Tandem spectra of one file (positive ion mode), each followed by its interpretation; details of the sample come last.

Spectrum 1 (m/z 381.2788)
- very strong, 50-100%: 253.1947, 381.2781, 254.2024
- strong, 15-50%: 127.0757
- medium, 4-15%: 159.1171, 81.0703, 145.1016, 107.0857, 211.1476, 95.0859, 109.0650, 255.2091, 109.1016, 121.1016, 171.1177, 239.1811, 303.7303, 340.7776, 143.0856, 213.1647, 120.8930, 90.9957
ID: Ion formula probably C26H37O2+. Elutes at 324 s.
Possible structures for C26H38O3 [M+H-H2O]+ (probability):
Pentagestrone, CC(=O)C1(O)CCC2C3CC=C4C=C(OC5CCCC5)CCC4(C)C3CCC21C: 30%
other: 70%
Peak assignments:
m/z 81.0703 C6H9+
m/z 95.0859 C7H11+
m/z 107.0857 C8H11+
m/z 109.0650 C7H9O+
m/z 109.1016 C8H13+
m/z 121.1016 C9H13+
m/z 127.0757 C7H11O2+
m/z 143.0856 C11H11+
m/z 145.1016 C11H13+
m/z 159.1171 C12H15+
m/z 171.1177 C13H15+
m/z 211.1476 C16H19+
m/z 213.1647 C16H21+
m/z 253.1947 C19H25+
m/z 254.2024 C19H26+•
m/z 381.2781 precursor

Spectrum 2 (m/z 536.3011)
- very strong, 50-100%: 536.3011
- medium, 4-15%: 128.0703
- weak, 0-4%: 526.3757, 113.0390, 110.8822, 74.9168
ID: Ion formula probably C27H47NNaO6S+. Elutes at 250 s.
Peak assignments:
m/z 128.0703 C6H10NO2+
m/z 536.3011 precursor

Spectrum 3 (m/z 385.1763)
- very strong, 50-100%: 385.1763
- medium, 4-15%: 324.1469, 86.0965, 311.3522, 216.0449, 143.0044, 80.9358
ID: Ion formula probably C21H25N2O5+. This scan alone may not settle the call. Elutes at 135 s.
Peak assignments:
m/z 86.0965 C5H12N+
m/z 324.1469 C19H20N2O3+•
m/z 385.1763 precursor

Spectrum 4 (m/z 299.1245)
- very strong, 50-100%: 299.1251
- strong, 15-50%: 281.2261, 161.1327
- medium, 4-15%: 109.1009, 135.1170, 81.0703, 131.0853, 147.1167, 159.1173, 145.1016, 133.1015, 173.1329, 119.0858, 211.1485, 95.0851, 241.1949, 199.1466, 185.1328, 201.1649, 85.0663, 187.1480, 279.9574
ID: Ion formula probably C16H20NaO4+. Another ion of the same compound would help confirm this. Elutes at 304 s.
Peak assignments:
m/z 81.0703 C6H9+
m/z 95.0851 C7H11+
m/z 109.1009 C8H13+
m/z 119.0858 C9H11+
m/z 131.0853 C10H11+
m/z 133.1015 C10H13+
m/z 135.1170 C10H15+
m/z 145.1016 C11H13+
m/z 147.1167 C11H15+
m/z 159.1173 C12H15+
m/z 161.1327 C12H17+
m/z 173.1329 C13H17+
m/z 185.1328 C14H17+
m/z 187.1480 C14H19+
m/z 299.1251 precursor

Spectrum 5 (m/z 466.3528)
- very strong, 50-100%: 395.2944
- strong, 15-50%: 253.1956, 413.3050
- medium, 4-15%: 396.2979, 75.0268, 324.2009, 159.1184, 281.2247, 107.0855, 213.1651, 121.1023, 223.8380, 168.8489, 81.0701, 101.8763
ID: Ion formula probably C27H48NO5+. Another ion of the same compound would help confirm this. Elutes at 321 s.
Peak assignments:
m/z 81.0701 C6H9+
m/z 107.0855 C8H11+
m/z 253.1956 C19H25+
m/z 395.2944 C27H39O2+
m/z 413.3050 C27H41O3+

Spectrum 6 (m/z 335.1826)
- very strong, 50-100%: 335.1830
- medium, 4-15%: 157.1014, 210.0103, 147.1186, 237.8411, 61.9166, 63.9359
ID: Ion formula probably C17H28NaO5+. Elutes at 303 s.

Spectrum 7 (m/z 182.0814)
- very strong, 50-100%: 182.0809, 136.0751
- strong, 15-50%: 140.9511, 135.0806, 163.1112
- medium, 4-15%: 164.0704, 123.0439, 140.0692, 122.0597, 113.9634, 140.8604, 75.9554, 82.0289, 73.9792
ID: C9H12NO3+; most likely C9H11NO3 as [M+H]+. No structure assigned. Elutes at 135 s.

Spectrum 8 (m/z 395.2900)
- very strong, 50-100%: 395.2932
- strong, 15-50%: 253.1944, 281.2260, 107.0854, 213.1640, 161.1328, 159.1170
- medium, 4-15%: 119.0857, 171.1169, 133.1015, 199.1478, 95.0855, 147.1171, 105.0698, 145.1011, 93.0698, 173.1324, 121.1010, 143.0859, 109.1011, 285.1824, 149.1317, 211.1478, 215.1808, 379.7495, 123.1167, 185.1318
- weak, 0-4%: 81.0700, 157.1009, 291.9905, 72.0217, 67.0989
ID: Small ions: 173.1324 C13H17+, 171.1169 C13H15+, 161.1328 C12H17+, 159.1170 C12H15+, 157.1009 C12H13+, 147.1171 C11H15+, 145.1011 C11H13+, 143.0859 C11H11+, 133.1015 C10H13+, 123.1167 C9H15+, 121.1010 C9H13+, 119.0857 C9H11+, 109.1011 C8H13+, 107.0854 C8H11+, 105.0698 C8H9+, 95.0855 C7H11+, 93.0698 C7H9+, 81.0700 C6H9+. No confident formula. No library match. Elutes at 319 s.

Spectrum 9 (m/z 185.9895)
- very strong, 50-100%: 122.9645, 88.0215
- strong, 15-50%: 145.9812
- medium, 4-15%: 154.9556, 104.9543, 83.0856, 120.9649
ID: Likely inorganic or metal-containing ion. Elutes at 539 s.

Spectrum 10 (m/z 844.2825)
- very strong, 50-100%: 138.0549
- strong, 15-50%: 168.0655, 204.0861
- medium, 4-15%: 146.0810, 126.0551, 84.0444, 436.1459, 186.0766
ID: Small ions: 168.0655 C8H10NO3+, 146.0810 C6H12NO3+, 138.0549 C7H8NO2+, 126.0551 C6H8NO2+, 84.0444 C4H6NO+. No confident formula. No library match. Elutes at 29 s.

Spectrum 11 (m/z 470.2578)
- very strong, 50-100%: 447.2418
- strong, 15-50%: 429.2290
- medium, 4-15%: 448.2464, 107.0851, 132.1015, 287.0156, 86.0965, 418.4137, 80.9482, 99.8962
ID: Small ions: 107.0851 C8H11+, 86.0965 C5H12N+. No confident formula. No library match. Elutes at 317 s.

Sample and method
Source: Rattus
MS platform: Q Exactive
Preparation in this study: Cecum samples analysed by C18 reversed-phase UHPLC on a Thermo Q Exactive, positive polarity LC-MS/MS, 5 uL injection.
Material: cecum
Method: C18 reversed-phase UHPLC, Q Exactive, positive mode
Data set: SEED - Rat Cecum
Keywords: SEED, CMI, rat, cecum
